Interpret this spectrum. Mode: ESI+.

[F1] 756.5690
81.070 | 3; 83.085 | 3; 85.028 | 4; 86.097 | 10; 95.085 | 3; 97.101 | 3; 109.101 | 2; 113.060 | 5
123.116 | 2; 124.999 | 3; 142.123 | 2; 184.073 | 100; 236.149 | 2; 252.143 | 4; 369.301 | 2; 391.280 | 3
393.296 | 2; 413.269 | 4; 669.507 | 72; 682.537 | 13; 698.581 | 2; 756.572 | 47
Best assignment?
By mass alone: 113.060 C6H9O2+, 86.097 C5H12N+. No formula scored well. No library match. It comes off at 617 s.

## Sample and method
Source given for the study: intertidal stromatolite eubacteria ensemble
MS platform: Q Exactive
Preparation in this study: Stromatolite extracts and Combiflash C18 fractions analysed by LC-MS/MS on a Q Exactive.
Material: stromatolite
Flag: 7
Setting: intertidal pool
Project: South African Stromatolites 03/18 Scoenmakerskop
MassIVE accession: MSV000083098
